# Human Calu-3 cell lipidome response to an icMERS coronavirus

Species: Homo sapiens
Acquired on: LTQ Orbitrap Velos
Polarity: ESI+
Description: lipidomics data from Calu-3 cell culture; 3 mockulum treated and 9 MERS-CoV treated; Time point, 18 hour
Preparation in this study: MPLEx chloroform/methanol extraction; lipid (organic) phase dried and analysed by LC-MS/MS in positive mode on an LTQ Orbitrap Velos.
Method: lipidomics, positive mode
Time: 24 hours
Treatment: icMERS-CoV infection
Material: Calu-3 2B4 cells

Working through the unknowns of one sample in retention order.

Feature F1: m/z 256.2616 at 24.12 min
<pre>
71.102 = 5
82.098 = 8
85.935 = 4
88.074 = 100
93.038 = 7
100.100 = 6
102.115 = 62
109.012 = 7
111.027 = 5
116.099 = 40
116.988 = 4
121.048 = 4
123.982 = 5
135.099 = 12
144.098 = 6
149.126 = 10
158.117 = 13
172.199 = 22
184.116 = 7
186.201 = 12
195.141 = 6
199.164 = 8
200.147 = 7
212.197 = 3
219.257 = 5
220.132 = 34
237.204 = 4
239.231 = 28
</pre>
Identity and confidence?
Tentative composition C16H34NO+. Some main peaks are unassigned, so the spectrum may be mixed.

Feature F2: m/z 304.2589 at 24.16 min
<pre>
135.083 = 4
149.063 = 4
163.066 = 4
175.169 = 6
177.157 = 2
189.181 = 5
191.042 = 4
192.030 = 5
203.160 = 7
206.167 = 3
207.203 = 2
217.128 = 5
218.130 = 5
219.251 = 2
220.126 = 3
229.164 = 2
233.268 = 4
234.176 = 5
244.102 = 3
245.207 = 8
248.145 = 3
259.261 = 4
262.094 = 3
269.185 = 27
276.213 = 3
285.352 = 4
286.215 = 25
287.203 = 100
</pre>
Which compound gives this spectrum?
Tentative composition C18H35NNaO+. This ion alone may not settle the call. Some main peaks are unassigned, so the spectrum may be mixed.

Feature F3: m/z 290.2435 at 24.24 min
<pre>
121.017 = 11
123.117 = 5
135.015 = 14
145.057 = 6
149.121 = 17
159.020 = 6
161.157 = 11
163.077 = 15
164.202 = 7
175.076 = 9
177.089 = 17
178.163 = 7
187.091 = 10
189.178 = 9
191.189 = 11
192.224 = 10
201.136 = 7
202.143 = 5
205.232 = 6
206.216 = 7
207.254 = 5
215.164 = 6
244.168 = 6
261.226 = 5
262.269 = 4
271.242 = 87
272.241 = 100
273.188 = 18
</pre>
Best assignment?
Tentative composition C17H33NNaO+. This ion alone may not settle the call. Some main peaks are unassigned, so the spectrum may be mixed.

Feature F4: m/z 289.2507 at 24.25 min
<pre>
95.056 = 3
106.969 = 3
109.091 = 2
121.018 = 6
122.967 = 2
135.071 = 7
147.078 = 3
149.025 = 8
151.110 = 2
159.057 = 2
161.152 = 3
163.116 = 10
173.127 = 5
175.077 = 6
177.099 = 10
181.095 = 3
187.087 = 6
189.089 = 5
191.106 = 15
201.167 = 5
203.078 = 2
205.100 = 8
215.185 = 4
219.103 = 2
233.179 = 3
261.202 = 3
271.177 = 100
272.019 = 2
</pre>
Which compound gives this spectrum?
Composition C20H33O+; not identified further. A better scan would help confirm this. Some main peaks are unassigned, so the spectrum may be mixed.

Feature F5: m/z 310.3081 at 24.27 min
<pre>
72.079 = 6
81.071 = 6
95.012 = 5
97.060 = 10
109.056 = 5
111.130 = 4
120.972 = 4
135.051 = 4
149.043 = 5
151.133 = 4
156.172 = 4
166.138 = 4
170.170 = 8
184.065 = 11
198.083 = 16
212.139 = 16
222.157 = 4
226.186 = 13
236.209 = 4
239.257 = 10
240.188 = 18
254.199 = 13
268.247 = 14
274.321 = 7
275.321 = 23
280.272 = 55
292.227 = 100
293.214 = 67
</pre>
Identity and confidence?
Tentative composition C20H40NO+. Some main peaks are unassigned, so the spectrum may be mixed.

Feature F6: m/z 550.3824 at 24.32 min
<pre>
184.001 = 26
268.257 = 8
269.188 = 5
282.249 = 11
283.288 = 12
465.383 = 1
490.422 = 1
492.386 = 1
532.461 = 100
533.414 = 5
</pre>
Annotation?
Tentative composition C28H57NO7P+. Some main peaks are unassigned, so the spectrum may be mixed.

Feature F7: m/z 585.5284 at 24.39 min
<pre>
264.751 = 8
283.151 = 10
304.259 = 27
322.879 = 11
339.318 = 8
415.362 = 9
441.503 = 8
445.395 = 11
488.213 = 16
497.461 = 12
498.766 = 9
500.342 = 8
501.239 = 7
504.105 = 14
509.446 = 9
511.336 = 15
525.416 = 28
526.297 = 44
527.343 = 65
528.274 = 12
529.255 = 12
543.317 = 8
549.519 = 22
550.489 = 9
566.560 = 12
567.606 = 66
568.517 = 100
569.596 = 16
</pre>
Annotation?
Composition C36H70N2NaO2+; not identified further. This ion alone may not settle the call. Some main peaks are unassigned, so the spectrum may be mixed.

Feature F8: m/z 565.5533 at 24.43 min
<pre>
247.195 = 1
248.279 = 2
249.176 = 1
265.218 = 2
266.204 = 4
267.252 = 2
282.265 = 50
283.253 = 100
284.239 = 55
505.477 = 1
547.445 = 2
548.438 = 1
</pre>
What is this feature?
Tentative composition C36H71N2O2+. The selected precursor is its M+2 isotope peak.

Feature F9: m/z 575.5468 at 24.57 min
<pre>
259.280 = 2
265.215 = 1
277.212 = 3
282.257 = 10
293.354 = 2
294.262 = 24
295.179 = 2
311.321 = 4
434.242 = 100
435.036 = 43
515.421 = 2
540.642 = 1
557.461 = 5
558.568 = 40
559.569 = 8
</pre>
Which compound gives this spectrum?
Composition C37H71N2O2+; not identified further. A better scan would help confirm this. Some main peaks are unassigned, so the spectrum may be mixed.

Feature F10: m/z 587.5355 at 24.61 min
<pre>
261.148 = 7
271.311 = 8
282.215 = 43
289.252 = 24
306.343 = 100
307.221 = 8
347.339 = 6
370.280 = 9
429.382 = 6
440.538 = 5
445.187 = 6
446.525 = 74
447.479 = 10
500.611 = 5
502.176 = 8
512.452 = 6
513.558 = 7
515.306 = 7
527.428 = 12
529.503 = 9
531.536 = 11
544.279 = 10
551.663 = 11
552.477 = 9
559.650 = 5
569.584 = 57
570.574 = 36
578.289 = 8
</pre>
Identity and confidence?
Tentative composition C39H71O3+. This ion alone may not settle the call.

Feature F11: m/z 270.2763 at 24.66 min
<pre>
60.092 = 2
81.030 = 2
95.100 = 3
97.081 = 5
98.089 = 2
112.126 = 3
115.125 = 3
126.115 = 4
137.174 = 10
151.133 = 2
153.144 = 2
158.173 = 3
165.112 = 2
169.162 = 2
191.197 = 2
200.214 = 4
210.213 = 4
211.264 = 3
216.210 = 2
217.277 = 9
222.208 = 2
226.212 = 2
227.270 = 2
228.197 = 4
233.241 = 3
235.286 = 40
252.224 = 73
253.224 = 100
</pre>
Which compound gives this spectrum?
Tentative composition C17H36NO+. A better scan would help confirm this. Some main peaks are unassigned, so the spectrum may be mixed.

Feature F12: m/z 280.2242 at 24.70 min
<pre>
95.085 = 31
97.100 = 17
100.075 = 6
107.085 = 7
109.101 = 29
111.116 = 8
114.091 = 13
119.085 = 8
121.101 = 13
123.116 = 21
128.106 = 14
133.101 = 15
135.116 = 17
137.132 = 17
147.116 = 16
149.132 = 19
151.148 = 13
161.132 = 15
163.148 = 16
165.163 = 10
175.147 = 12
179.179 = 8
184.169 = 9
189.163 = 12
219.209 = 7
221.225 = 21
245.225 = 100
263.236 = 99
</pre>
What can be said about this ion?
Mass differences fit C3H9NO2 to 189.163. Fragments with one fitting formula: 128.106 C7H14NO+, 114.091 C6H12NO+, 111.116 C8H15+, 97.100 C7H13+. No formula scored well. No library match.

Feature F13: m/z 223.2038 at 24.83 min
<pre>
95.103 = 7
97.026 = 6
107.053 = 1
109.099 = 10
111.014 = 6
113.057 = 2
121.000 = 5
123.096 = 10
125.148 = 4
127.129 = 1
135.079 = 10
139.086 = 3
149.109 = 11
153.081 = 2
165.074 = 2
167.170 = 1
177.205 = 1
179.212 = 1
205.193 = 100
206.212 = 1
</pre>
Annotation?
Tentative composition C15H27O+.

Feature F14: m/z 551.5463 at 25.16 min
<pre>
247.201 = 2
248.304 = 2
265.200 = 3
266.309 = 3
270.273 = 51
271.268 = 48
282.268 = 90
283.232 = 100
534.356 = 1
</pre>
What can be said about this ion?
Composition C35H71N2O2+; not identified further. A better scan would help confirm this.

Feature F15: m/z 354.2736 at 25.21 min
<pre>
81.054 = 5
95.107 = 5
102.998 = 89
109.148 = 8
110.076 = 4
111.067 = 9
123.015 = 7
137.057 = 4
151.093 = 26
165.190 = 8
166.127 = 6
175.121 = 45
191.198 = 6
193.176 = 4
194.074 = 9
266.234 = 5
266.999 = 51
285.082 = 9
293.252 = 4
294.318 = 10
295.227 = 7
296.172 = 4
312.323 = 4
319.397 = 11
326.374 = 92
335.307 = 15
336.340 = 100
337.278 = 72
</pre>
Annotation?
Tentative composition C22H37NNaO+. This ion alone may not settle the call.

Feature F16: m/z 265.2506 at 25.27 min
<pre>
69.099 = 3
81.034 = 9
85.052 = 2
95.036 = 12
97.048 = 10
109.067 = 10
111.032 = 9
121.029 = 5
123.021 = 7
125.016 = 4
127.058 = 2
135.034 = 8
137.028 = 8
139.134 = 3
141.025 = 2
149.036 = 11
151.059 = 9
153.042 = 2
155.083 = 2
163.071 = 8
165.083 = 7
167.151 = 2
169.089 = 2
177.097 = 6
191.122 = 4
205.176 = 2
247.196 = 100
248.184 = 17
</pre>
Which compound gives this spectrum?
Composition C18H33O+; not identified further. A better scan would help confirm this. Some main peaks are unassigned, so the spectrum may be mixed.

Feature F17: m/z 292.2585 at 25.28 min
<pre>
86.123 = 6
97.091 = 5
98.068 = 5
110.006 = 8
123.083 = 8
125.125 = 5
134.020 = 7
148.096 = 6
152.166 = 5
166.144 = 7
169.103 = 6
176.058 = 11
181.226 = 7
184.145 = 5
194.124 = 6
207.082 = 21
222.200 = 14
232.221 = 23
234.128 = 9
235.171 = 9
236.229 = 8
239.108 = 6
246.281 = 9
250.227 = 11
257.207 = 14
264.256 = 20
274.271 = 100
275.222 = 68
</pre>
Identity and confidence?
Tentative composition C17H35NNaO+. This ion alone may not settle the call. Some main peaks are unassigned, so the spectrum may be mixed.

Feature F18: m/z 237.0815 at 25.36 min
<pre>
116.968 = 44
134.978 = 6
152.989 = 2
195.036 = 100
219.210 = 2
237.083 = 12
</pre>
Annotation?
Likely calcium adduct ion: CaC8H21O3S+.

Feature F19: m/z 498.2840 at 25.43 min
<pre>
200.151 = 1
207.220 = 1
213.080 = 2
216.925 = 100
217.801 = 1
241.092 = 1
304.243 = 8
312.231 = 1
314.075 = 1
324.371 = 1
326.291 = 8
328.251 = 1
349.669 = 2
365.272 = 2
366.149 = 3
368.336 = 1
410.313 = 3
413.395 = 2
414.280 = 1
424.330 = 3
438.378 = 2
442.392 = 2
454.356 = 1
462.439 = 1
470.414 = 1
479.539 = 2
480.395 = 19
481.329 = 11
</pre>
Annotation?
Tentative composition C26H44NO6S+. A better scan would help confirm this. Some main peaks are unassigned, so the spectrum may be mixed.
